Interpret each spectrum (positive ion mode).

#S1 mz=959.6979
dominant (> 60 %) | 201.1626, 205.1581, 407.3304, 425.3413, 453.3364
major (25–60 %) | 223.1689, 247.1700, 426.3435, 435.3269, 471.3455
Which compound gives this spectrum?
No formula scored well. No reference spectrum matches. Eluted at 6.3 min.

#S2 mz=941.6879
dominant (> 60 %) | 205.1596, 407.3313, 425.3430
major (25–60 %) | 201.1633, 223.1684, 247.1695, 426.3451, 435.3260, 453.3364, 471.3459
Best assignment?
No formula scored well. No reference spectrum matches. Eluted at 6.3 min.

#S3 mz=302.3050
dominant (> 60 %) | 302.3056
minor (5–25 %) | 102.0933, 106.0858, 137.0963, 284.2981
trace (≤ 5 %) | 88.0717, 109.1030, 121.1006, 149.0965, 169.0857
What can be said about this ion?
Ion formula C18H40NO2+; adduct and structure open. Eluted at 6.5 min.

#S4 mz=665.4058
dominant (> 60 %) | 177.0538 [C10H9O3+]
major (25–60 %) | 195.0643 [C10H11O4+], 435.3258 [C30H43O2+]
minor (5–25 %) | 123.0408, 178.0584, 189.1658, 201.1630 [C15H21+], 203.1779, 407.3338, 453.3338 [C30H45O3+]
Annotation?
Tentatively 3-O-trans-Feruloyleuscaphic acid, COc1cc(C=CC(=O)OC2C(O)CC3(C)C(CCC4(C)C3CC=C3C5C(C(=O)O)(CCC(C)C5(C)O)CCC34C)C2(C)C)ccc1O or a related isomer (C40H56O8, [M+H]+). Likely class: Prenol lipids. Confidence 0.52. Eluted at 7.3 min.
Ranked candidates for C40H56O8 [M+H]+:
3-O-trans-Feruloyleuscaphic acid, COc1cc(C=CC(=O)OC2C(O)CC3(C)C(CCC4(C)C3CC=C3C5C(C(=O)O)(CCC(C)C5(C)O)CCC34C)C2(C)C)ccc1O (14%)
COc1cc(C=CC(=O)OCC2(C)C(O)CCC3(C)C2CCC2(C)C3CC=C3C4C(C(=O)O)(CCC(C)C4(C)O)CCC32C)ccc1O (13%)
none of these (73%)

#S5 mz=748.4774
dominant (> 60 %) | 277.1787 [C17H25O3+], 589.4449 [C36H61O6+ (C2H10NO5P lost)]
major (25–60 %) | 590.4473
minor (5–25 %) | 137.0584, 249.1839 [C16H25O2+], 278.1822, 313.2727 [C19H37O3+], 351.2154 [C20H31O5+], 607.4602, 608.4661 [C32H67NO7P+ (C6H4O4 lost)]
What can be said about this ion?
Tentative composition C38H71NO11P+. Confidence 0.59. Eluted at 8.3 min.

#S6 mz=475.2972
dominant (> 60 %) | 251.0466 [C12H12O4P+], 307.1094 [C16H20O4P+ (C12H24 lost)], 363.1719 [C20H28O4P+ (C8H16 lost)]
minor (5–25 %) | 123.0416, 252.0486, 308.1136, 364.1780, 365.1762, 419.2307
trace (≤ 5 %) | 197.0763
Annotation?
Ion C28H44O4P+, likely [M+H]+ of C28H43O4P; structure open. Likely class: Organic phosphoric acids and derivatives. Confidence 0.89. Eluted at 8.3 min.
Ranked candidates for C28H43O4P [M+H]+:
bis(2,4-ditert-butylphenyl) hydrogen phosphate, CC(C)(C)c1ccc(OP(=O)(O)Oc2ccc(C(C)(C)C)cc2C(C)(C)C)c(C(C)(C)C)c1 (30%)
bis(2,6-ditert-butylphenyl) hydrogen phosphate, CC(C)(C)c1cccc(C(C)(C)C)c1OP(=O)(O)Oc1c(C(C)(C)C)cccc1C(C)(C)C (7%)
CC(C)(C)CC(C)(C)c1ccc(OP(=O)(O)Oc2ccc(C(C)(C)CC(C)(C)C)cc2)cc1 (4%)
bis(3,5-ditert-butylphenyl) hydrogen phosphate, CC(C)(C)c1cc(OP(=O)(O)Oc2cc(C(C)(C)C)cc(C(C)(C)C)c2)cc(C(C)(C)C)c1 (3%)
none of these (56%)

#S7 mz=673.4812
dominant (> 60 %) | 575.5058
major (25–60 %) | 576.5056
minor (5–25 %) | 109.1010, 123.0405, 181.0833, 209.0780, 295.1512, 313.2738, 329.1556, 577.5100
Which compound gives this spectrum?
Tentative composition C37H70O8P+. The call may need more than this one scan. Eluted at 8.6 min.

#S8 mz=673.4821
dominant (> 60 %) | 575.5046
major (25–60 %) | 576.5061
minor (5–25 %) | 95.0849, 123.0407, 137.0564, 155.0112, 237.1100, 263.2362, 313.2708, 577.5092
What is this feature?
Ion formula C37H70O8P+; adduct and structure open. A better scan would help confirm this. Eluted at 9.2 min.

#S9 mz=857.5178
dominant (> 60 %) | 283.0180 [C6H13NaO9P+]
major (25–60 %) | 857.5154 [precursor]
minor (5–25 %) | 123.0411, 137.0559, 197.0783 [C8H14NaO4+], 284.0241, 575.5032 [C37H67O4+], 576.5071, 597.4908
trace (≤ 5 %) | 265.0103
Best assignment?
Ion C43H79NaO13P+, likely [M+Na]+ of C43H79O13P; structure open. A better scan would help confirm this. Confidence 0.92. Eluted at 9.4 min.

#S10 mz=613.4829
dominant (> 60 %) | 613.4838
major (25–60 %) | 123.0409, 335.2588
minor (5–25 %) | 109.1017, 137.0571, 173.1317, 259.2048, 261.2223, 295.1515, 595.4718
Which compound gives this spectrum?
Ion formula C39H65O5+; adduct and structure open. Eluted at 9.5 min.

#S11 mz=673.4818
dominant (> 60 %) | 575.5024 [C37H67O4+ (H3PO4 lost)]
major (25–60 %) | 576.5081
minor (5–25 %) | 95.0863, 123.0416, 155.0091 [C3H8O5P+], 181.0832, 209.0795 [C11H13O4+], 237.1107 [C13H17O4+], 263.2384, 577.5137
Identity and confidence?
Probably PA 34:2, C37H69O8P, as [M+H]+. Confidence 0.86. Eluted at 9.7 min.

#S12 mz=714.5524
dominant (> 60 %) | 262.2531 [C18H32N+]
minor (5–25 %) | 250.2535, 263.2561, 272.2590, 280.2632 [C18H34NO+], 516.4781 [C34H62NO2+ (C6H14O7 lost)], 517.4816, 534.4886 [C34H64NO3+ (C6H12O6 lost)], 575.5045, 577.5178 [C37H69O4+ (C3H7NO5 lost)]
Best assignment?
Tentatively the lipid HexCer 34:2;O3 (C40H75NO9, [M+H]+). Confidence 0.52. Eluted at 9.8 min.

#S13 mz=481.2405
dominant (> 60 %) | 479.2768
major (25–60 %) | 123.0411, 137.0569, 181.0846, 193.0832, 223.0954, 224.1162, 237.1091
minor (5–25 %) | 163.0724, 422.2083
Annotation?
No formula scored well. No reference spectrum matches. Eluted at 9.9 min.

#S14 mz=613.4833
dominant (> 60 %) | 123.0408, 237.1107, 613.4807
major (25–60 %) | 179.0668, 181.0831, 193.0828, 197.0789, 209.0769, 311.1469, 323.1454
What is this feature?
Tentative composition C39H65O5+. Eluted at 10.1 min.

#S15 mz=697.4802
dominant (> 60 %) | 599.5023 [C39H67O4+ (H3PO4 lost)], 601.5170 [C39H69O4+ (HO4P lost)]
major (25–60 %) | 123.0418, 262.2538, 263.2400, 337.2724 [C21H37O3+], 575.5049, 597.4848 [C39H65O4+ (H5O4P lost)], 600.5062, 602.5243 [C39H70O4+•]
What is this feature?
Ion C39H70O8P+, likely [M+H]+ of C39H69O8P; structure open. Likely class: Glycerophospholipids. Confidence 0.91. Eluted at 10.1 min.

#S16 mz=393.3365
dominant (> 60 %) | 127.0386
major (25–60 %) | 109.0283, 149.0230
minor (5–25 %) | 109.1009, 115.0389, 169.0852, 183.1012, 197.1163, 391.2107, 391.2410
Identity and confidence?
Fragments with one fitting formula: 127.0386 C6H7O3+, 115.0389 C5H7O3+, 109.1009 C8H13+, 109.0283 C6H5O2+. No formula scored well. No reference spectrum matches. Eluted at 10.1 min.

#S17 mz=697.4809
dominant (> 60 %) | 599.5044 [C39H67O4+ (H3PO4 lost)], 601.5176 [C39H69O4+ (HO4P lost)]
major (25–60 %) | 600.5082
minor (5–25 %) | 109.1014 [C8H13+], 123.0412, 263.2357 [C18H31O+], 337.2739 [C21H37O3+], 575.5024 [C37H67O4+ (C2H3O4P lost)], 597.4821, 602.5216
What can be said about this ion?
Ion C39H70O8P+, likely [M+H]+ of C39H69O8P; structure open. Likely class: Glycerophospholipids. Confidence 0.97. Eluted at 10.2 min.

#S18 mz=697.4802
dominant (> 60 %) | 599.5033 [C39H67O4+ (H3PO4 lost)]
major (25–60 %) | 575.5045, 600.5057, 601.5167 [C39H69O4+ (HO4P lost)]
minor (5–25 %) | 95.0852 [C7H11+], 123.0419, 237.1092, 263.2376, 337.2761, 597.4827
What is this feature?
Ion C39H70O8P+, likely [M+H]+ of C39H69O8P; structure open. Likely class: Glycerophospholipids. Confidence 0.97. Eluted at 10.2 min.

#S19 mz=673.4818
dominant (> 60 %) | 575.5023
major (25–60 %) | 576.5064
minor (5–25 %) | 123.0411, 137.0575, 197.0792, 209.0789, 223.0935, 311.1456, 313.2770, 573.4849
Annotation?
Precursor loses H3PO4 to 575.5023. No formula scored well. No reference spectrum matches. Eluted at 10.2 min.

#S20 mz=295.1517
dominant (> 60 %) | 179.0674 [C8H12NaO3+ (C6H12O2 lost)], 237.1084 [C11H18NaO4+ (C3H6O lost)]
major (25–60 %) | 123.0802 [C8H11O+ (C6H13NaO4 lost)], 235.0946, 293.1356
minor (5–25 %) | 119.0856 [C9H11+ (C5H13NaO5 lost)], 123.0422, 195.1013 [C11H15O3+ (C3H9NaO2 lost)], 293.1764, 295.1543 [precursor]
What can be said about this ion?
Tentative composition C14H24NaO5+. Possibly formed in the source. Confidence 0.57. Eluted at 10.3 min.

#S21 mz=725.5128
dominant (> 60 %) | 599.5025 [C39H67O4+ (C2H7O4P lost)]
major (25–60 %) | 600.5059
minor (5–25 %) | 123.0406, 137.0578, 148.9969, 209.0794 [C11H13O4+], 211.0935, 263.2354 [C18H31O+], 337.2761, 601.5113
Identity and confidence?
Ion C41H74O8P+, likely [M+H]+ of C41H73O8P; structure open. Likely class: Glycerophospholipids. Confidence 0.85. Eluted at 10.4 min.
Ranked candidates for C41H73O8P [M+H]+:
CCCCCC=CCC=CCCCCCCCC(=O)OCC(COP(=O)(O)OCC)OC(=O)CCCCCCCC=CCC=CCCCCC (30%)
CCC=CCC=CCC=CCCCCCCCCCC(=O)OC(COC(=O)CCCCCCCC=CCCCCCC)COP(=O)(O)OCC (9%)
none of these (61%)

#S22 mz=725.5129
dominant (> 60 %) | 599.5028 [C39H67O4+ (C2H7O4P lost)]
major (25–60 %) | 600.5070
minor (5–25 %) | 95.0852 [C7H11+], 109.1021, 123.0417, 183.0411 [C5H12O5P+], 237.1108 [C13H17O4+], 263.2372 [C18H31O+], 337.2743 [C21H37O3+], 601.5112
What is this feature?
Ion C41H74O8P+, likely [M+H]+ of C41H73O8P; structure open. Confidence 0.95. Eluted at 10.5 min.
Ranked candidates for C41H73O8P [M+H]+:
CCCCCC=CCC=CCCCCCCCC(=O)OCC(COP(=O)(O)OCC)OC(=O)CCCCCCCC=CCC=CCCCCC (30%)
CCC=CCC=CCC=CCCCCCCCCCC(=O)OC(COC(=O)CCCCCCCC=CCCCCCC)COP(=O)(O)OCC (9%)
none of these (61%)

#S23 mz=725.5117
dominant (> 60 %) | 599.5035 [C39H67O4+ (C2H7O4P lost)]
major (25–60 %) | 600.5064
minor (5–25 %) | 95.0854 [C7H11+], 123.0416, 183.0420 [C5H12O5P+], 209.0776, 263.2368 [C18H31O+], 337.2726 [C21H37O3+], 601.5089
trace (≤ 5 %) | 123.1163 [C9H15+]
What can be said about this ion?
Ion C41H74O8P+, likely [M+H]+ of C41H73O8P; structure open. Confidence 0.95. Eluted at 10.5 min.
Ranked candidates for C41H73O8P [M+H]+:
CCCCCC=CCC=CCCCCCCCC(=O)OCC(COP(=O)(O)OCC)OC(=O)CCCCCCCC=CCC=CCCCCC (30%)
CCC=CCC=CCC=CCCCCCCCCCC(=O)OC(COC(=O)CCCCCCCC=CCCCCCC)COP(=O)(O)OCC (9%)
none of these (61%)

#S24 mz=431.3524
dominant (> 60 %) | 165.0907 [C10H13O2+], 167.0700 [C9H11O3+]
major (25–60 %) | 151.0752 [C9H11O2+], 177.0907 [C11H13O2+], 431.3492 [precursor]
minor (5–25 %) | 165.0550 [C9H9O3+], 191.1047, 193.0859 [C11H13O3+], 205.1218 [C13H17O2+], 207.1007 [C12H15O3+]
What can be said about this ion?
Tentative composition C28H47O3+. Confidence 0.72. Eluted at 10.5 min.
Ranked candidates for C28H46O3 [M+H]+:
CC1=C(C)C2=C(CCC(C)(CCCC(C)CCCC(C)CCCC(C)C)O2)C(=O)C1=O (11%)
CC(=CCC1=C(O)C(C)=C(C)C(=O)C1=O)CCCC(C)CCCC(C)CCCC(C)C (6%)
Cc1c(O)cc2c(c1C)OC(C)(CCCC(C)CCCC(C)CCCC(C)C)CC2=O (5%)
Cc1c(O)cc2c(c1C=O)OC(C)(CCCC(C)CCCC(C)CCCC(C)C)CC2 (3%)
none of these (75%)

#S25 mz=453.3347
dominant (> 60 %) | 187.0358 [C9H8NaO3+]
minor (5–25 %) | 123.0419, 179.0679 [C8H12NaO3+], 188.0397, 209.0791, 223.0953, 235.1301 [C12H20NaO3+], 237.1106, 451.2514, 453.3347 [precursor]
What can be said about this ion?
Tentative composition C28H46NaO3+. Confidence 0.59. Eluted at 10.5 min.
Ranked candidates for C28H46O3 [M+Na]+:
Cc1cc(O)c(C=O)c2c1OC(C)(CCCC(C)CCCC(C)CCCC(C)C)CC2 (11%)
CC(=CCC1=C(O)C(C)=C(C)C(=O)C1=O)CCCC(C)CCCC(C)CCCC(C)C (6%)
Cc1c(O)cc2c(c1C)OC(C)(CCCC(C)CCCC(C)CCCC(C)C)CC2=O (5%)
CC(=O)c1c(O)ccc2c1OC(C)(CCCC(C)CCCC(C)CCCC(C)C)CC2 (5%)
Cc1c(O)cc2c(c1C=O)OC(C)(CCCC(C)CCCC(C)CCCC(C)C)CC2 (5%)
none of these (68%)

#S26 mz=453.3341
dominant (> 60 %) | 187.0355 [C9H8NaO3+]
major (25–60 %) | 123.0417, 209.0788, 237.1101
minor (5–25 %) | 123.0820, 179.1044 [C9H16NaO2+], 188.0391, 193.0830 [C9H14NaO3+], 267.1199, 451.2463
What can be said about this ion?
Tentative composition C28H46NaO3+. Confidence 0.59. Eluted at 10.6 min.
Ranked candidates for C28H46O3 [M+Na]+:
Cc1cc(O)c(C=O)c2c1OC(C)(CCCC(C)CCCC(C)CCCC(C)C)CC2 (11%)
CC(=CCC1=C(O)C(C)=C(C)C(=O)C1=O)CCCC(C)CCCC(C)CCCC(C)C (6%)
Cc1c(O)cc2c(c1C)OC(C)(CCCC(C)CCCC(C)CCCC(C)C)CC2=O (5%)
CC(=O)c1c(O)ccc2c1OC(C)(CCCC(C)CCCC(C)CCCC(C)C)CC2 (5%)
Cc1c(O)cc2c(c1C=O)OC(C)(CCCC(C)CCCC(C)CCCC(C)C)CC2 (5%)
none of these (68%)

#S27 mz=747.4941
dominant (> 60 %) | 148.9969 [C2H7NaO4P+], 621.4852, 747.4962 [precursor]
major (25–60 %) | 123.0405, 599.5078, 603.5359, 622.4879
minor (5–25 %) | 137.0563 [C6H10NaO2+], 197.0774 [C8H14NaO4+], 211.0957 [C11H15O4+]
What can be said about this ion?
Ion C41H73NaO8P+, likely [M+Na]+ of C41H73O8P; structure open. Likely class: Glycerophospholipids. Confidence 0.86. Eluted at 10.6 min.
Ranked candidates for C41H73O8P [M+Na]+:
CCCCCC=CCC=CCCCCCCCC(=O)OCC(COP(=O)(O)OCC)OC(=O)CCCCCCCC=CCC=CCCCCC (15%)
CCC=CCC=CCC=CCCCCCCCCCC(=O)OC(COC(=O)CCCCCCCC=CCCCCCC)COP(=O)(O)OCC (11%)
none of these (74%)

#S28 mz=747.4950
dominant (> 60 %) | 148.9973 [C2H7NaO4P+], 621.4844, 747.4927 [precursor]
major (25–60 %) | 599.5029 [C39H67O4+ (C2H6NaO4P lost)], 603.5328, 622.4899
minor (5–25 %) | 123.0403, 137.0557, 467.2541, 600.5108 [C39H68O4+•]
What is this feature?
Ion C41H73NaO8P+, likely [M+Na]+ of C41H73O8P; structure open. Likely class: Glycerophospholipids. Confidence 0.87. Eluted at 10.6 min.
Ranked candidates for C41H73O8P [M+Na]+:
CCCCCC=CCC=CCCCCCCCC(=O)OCC(COP(=O)(O)OCC)OC(=O)CCCCCCCC=CCC=CCCCCC (15%)
CCC=CCC=CCC=CCCCCCCCCCC(=O)OC(COC(=O)CCCCCCCC=CCCCCCC)COP(=O)(O)OCC (11%)
none of these (74%)

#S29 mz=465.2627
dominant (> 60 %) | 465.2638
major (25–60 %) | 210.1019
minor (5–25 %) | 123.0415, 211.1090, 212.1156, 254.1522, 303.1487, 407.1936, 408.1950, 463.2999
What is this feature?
No formula scored well. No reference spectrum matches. Eluted at 10.7 min.

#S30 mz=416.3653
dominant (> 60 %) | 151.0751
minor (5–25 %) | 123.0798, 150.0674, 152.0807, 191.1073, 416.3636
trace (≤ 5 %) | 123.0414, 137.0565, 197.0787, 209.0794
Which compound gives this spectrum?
Tentative formulas, best first: C24H51NO2P+ 0.12. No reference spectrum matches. Eluted at 10.7 min.

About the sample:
Source given for the study: Homo sapiens
Instrument: maXis
Extract: ethanol
Method: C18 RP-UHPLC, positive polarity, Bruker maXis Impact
Material: blackberries
Title: CIAO C18-LC-MS/MS Positive Polarity
